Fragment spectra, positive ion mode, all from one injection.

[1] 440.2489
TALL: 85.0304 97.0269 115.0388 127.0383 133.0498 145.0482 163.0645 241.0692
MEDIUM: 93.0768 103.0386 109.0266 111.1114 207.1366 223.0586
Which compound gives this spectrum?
[M+NH4]+ of C19H34O10; a weak lead is 1-Octen-3-yl primeveroside, C=CC(CCCCC)OC1OC(COC2OCC(O)C(O)C2O)C(O)C(O)C1O or something close to it. Class: Fatty Acyls. (p = 0.65). Observed at 339 s.
Chance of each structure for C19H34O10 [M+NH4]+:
- 0.15 1-Octen-3-yl primeveroside, C=CC(CCCCC)OC1OC(COC2OCC(O)C(O)C2O)C(O)C(O)C1O
- 0.85 something else

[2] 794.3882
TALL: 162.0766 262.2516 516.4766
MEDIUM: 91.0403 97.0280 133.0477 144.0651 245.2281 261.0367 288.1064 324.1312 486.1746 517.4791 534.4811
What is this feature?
Low-mass fragments fit 144.0651 C6H10NO3+. Observed at 621 s.

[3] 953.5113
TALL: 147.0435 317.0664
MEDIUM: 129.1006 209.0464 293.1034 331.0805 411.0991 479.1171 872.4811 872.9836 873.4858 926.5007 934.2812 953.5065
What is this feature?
Neutral losses: HCN to 926.5007. Observed at 319 s.

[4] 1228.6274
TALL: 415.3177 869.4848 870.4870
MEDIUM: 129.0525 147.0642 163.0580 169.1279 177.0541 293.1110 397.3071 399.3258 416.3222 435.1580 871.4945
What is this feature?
Ion formula probably C57H98NO27+. (p = 0.81). Observed at 340 s.

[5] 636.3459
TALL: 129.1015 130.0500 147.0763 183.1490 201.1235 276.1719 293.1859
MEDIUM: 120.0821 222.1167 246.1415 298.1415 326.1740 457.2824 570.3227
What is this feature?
Low-mass fragments fit 130.0500 C5H8NO3+. Observed at 318 s.

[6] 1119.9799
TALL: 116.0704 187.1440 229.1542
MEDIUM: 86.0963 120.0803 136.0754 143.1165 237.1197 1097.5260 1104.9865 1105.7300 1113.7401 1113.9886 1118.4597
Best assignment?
Low-mass fragments fit 120.0803 C8H10N+, 116.0704 C5H10NO2+, 86.0963 C5H12N+. Observed at 405 s.

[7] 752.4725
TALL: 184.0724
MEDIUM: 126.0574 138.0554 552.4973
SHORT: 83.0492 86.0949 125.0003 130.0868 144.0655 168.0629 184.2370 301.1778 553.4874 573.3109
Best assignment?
Low-mass fragments fit 144.0655 C6H10NO3+, 138.0554 C7H8NO2+. Observed at 718 s.

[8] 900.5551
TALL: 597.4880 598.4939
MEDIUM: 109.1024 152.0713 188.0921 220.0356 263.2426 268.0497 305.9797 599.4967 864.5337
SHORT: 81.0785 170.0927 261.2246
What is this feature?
Ion formula probably C47H83NO13P+. This scan alone may not settle the call. (p = 0.81). Observed at 734 s.

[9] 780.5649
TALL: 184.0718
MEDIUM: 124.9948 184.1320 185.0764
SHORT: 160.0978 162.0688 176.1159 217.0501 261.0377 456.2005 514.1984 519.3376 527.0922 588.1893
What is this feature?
Tentatively the lipid SM 38:7;O3 (C43H75N2O7P, [M+NH4]+). (p = 0.58). Observed at 629 s.

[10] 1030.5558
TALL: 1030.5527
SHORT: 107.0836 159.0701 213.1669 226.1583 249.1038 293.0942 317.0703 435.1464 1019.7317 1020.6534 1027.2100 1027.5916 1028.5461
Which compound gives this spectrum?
No annotation. Observed at 347 s.

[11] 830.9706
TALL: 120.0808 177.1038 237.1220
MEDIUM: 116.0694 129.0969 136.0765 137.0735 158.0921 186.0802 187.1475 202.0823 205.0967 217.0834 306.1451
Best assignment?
Low-mass fragments fit 136.0765 C8H10NO+, 120.0808 C8H10N+, 116.0694 C5H10NO2+. Observed at 412 s.

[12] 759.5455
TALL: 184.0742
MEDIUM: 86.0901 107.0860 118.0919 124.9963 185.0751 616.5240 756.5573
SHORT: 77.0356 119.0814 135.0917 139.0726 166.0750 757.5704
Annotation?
Tentatively the lipid SM 39:8;O2 (C44H75N2O6P, [M+H]+). (p = 0.65). Observed at 748 s.

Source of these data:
Organism: Solanum tuberosum
Mass spectrometer: maXis Impact
Flesh color: Purple
Strain: All Blue
Method: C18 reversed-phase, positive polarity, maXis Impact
Treatment: Fries
Material: potato tuber
Title: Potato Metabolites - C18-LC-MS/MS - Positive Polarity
